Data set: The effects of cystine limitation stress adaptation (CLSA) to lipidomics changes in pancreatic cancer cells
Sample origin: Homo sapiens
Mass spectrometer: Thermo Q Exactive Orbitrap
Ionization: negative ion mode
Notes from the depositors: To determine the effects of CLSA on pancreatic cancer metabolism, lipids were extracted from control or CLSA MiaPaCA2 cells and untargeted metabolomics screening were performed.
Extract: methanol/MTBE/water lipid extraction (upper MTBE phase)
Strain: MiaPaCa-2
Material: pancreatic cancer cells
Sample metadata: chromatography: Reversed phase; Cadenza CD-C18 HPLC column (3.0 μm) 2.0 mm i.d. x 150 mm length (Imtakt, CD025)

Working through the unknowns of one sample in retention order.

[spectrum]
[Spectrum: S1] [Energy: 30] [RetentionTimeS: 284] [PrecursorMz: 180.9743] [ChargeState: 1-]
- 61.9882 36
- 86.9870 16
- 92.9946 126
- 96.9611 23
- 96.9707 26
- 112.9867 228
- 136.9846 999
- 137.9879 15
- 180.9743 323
Likely inorganic or metal-containing ion.

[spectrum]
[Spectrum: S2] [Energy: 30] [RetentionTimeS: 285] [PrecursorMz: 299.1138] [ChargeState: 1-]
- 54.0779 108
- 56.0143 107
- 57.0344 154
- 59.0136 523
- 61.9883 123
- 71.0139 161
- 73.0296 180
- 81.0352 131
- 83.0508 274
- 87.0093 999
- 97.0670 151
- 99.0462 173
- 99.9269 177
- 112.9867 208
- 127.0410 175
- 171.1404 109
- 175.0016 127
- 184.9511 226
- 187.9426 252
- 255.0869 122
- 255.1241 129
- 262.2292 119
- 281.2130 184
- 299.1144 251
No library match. Ranked ion formulas (unconfirmed): C14H19O7-, score 0.57. Under C14H19O7-: assigned ions: 255.1241 C13H19O5-, 255.0869 C12H15O6-, 127.0410 C6H7O3-, 99.0462 C5H7O2-, 97.0670 C6H9O-, 87.0093 C3H3O3-, 83.0508 C5H7O-, 81.0352 C5H5O-, 73.0296 C3H5O2-, 71.0139 C3H3O2-, 59.0136 C2H3O2-, 57.0344 C3H5O-. The spectrum may be mixed.

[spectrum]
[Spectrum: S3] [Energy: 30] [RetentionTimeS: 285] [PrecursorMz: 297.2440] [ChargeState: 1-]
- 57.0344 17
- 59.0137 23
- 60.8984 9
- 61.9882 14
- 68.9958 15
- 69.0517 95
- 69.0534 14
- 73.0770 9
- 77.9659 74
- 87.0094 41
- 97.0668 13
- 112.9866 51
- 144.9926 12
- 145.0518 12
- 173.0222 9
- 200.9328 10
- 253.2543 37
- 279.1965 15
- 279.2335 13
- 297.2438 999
Ion formula probably C18H33O3-.

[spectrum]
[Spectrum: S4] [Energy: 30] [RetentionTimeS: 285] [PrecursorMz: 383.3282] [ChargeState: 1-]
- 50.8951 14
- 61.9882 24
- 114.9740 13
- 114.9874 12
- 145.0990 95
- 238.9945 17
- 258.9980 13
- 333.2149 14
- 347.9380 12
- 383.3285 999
Ion formula probably C22H43N2O3-.
Fragment ions: 383.3285 C22H43N2O3- (precursor); 145.0990 C6H13N2O2-

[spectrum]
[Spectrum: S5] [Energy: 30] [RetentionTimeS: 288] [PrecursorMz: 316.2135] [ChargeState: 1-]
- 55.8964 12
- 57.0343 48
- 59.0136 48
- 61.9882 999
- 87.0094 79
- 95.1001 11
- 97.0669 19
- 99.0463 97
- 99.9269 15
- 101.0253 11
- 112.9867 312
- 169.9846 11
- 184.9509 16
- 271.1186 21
Ion formula probably C16H30NO5-.
Fragment ions: 87.0094 C3H3O3-; 59.0136 C2H3O2-; 57.0343 C3H5O-

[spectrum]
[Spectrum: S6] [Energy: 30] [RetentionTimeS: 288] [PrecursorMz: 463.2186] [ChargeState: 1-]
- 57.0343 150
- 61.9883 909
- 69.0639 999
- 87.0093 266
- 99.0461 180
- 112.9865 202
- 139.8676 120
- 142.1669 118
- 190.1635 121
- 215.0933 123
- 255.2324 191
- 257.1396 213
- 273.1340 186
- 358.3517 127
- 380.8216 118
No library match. No formula scored well. Fragments with one fitting formula: 87.0093 C3H3O3-, 57.0343 C3H5O-.

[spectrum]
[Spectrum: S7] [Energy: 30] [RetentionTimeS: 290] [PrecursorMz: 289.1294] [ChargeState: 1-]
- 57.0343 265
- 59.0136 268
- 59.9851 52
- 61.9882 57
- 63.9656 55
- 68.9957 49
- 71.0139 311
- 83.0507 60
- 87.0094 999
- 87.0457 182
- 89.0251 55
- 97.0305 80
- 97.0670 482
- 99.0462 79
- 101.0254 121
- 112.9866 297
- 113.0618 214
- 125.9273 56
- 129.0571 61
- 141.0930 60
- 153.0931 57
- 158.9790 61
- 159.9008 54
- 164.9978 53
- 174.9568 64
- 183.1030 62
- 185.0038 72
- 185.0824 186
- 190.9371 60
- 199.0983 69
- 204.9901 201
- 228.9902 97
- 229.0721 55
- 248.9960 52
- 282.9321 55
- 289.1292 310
Ion formula probably C13H21O7-.
Fragment ions: 289.1292 C13H21O7- (precursor); 229.0721 C10H13O6- loss of C3H8O; 199.0983 C10H15O4- loss of C3H6O3; 185.0824 C9H13O4- loss of C4H8O3; 183.1030 C10H15O3- loss of C3H6O4; 153.0931 C9H13O2- loss of C4H8O5; 141.0930 C8H13O2- loss of C5H8O5; 113.0618 C6H9O2- loss of C7H12O5; 101.0254 C4H5O3- loss of C9H16O4; 99.0462 C5H7O2- loss of C8H14O5; 97.0670 C6H9O- loss of C7H12O6; 97.0305 C5H5O2- loss of C8H16O5; 89.0251 C3H5O3-; 87.0457 C4H7O2-; 87.0094 C3H3O3-; 83.0507 C5H7O-; 71.0139 C3H3O2-; 59.0136 C2H3O2-; 57.0343 C3H5O-

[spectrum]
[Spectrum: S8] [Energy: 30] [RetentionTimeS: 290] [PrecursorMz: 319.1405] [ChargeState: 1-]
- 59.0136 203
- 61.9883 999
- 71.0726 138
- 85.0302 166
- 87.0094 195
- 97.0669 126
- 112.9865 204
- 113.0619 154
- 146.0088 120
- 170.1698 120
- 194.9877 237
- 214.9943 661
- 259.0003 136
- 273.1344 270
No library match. No formula scored well. Losses from the precursor: CH2O2 to 273.1344. Fragments with one fitting formula: 87.0094 C3H3O3-, 85.0302 C4H5O2-, 59.0136 C2H3O2-.

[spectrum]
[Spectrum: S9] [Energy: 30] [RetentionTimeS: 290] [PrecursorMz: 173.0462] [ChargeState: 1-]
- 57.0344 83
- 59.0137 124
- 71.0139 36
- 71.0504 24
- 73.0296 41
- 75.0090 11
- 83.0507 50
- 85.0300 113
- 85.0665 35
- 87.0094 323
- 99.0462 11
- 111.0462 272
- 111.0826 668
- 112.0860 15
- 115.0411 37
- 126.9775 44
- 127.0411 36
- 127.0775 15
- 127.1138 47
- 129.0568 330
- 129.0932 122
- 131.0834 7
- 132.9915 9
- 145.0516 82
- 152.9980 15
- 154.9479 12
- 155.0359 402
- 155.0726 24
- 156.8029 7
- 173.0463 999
The ion is C7H9O5-.
Fragment ions: 173.0463 C7H9O5- (precursor); 155.0359 C7H7O4- loss of H2O; 145.0516 C6H9O4- loss of CO; 129.0568 C6H9O3- loss of CO2; 127.0411 C6H7O3- loss of CH2O2; 115.0411 C5H7O3- loss of C2H2O2; 111.0462 C6H7O2- loss of CH2O3; 87.0094 C3H3O3- loss of C4H6O2; 85.0665 C5H9O- loss of C2O4; 85.0300 C4H5O2- loss of C3H4O3; 83.0507 C5H7O- loss of C2H2O4; 73.0296 C3H5O2- loss of C4H4O3; 71.0139 C3H3O2- loss of C4H6O3; 59.0137 C2H3O2- loss of C5H6O3; 57.0344 C3H5O- loss of C4H4O4

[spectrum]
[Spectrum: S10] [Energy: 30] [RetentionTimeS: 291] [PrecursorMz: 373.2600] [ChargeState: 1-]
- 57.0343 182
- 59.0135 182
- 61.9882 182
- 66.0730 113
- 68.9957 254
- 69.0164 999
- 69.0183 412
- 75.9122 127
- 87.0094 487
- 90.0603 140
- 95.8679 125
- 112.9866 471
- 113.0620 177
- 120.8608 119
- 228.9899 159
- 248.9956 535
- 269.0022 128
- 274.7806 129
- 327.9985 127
Ion formula probably C20H37O6-. Much of the strong signal is not assigned to this ion.

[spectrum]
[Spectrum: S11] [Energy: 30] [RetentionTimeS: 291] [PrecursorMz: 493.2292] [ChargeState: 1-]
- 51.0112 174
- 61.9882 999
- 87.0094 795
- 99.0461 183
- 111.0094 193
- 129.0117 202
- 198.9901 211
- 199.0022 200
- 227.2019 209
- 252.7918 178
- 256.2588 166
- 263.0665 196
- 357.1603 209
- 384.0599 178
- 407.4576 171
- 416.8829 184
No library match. No formula scored well. Fragments with one fitting formula: 111.0094 C5H3O3-, 87.0094 C3H3O3-.

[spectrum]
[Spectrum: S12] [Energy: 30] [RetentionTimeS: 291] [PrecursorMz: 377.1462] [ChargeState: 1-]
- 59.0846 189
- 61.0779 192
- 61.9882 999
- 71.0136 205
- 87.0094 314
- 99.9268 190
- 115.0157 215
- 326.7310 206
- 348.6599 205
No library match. Ranked ion formulas (unconfirmed): C17H21N4O6-, score 0.23. Fragments with one fitting formula: 87.0094 C3H3O3-, 71.0136 C3H3O2-, 61.0779 C2H9N2-.

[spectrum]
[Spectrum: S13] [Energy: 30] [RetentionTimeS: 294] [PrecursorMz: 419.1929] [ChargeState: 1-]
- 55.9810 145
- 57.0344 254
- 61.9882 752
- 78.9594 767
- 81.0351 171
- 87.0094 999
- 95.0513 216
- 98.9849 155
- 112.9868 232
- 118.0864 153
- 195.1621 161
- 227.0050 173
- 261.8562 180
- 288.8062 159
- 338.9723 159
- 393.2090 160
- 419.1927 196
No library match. No formula scored well. Fragments with one fitting formula: 87.0094 C3H3O3-, 81.0351 C5H5O-, 57.0344 C3H5O-.

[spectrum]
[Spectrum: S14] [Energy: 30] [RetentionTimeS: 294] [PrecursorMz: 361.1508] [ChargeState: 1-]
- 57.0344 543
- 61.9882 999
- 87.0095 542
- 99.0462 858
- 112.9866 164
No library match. No formula scored well. Fragments with one fitting formula: 87.0095 C3H3O3-, 57.0344 C3H5O-.

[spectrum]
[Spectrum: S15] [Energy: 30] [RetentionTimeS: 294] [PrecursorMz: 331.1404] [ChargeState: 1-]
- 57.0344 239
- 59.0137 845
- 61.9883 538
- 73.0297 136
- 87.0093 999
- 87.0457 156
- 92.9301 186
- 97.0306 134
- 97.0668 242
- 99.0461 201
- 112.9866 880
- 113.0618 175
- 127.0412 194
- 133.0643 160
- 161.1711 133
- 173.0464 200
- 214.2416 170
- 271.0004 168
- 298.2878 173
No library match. No formula scored well. Fragments with one fitting formula: 97.0668 C6H9O-, 87.0457 C4H7O2-, 87.0093 C3H3O3-, 73.0297 C3H5O2-, 59.0137 C2H3O2-, 57.0344 C3H5O-.
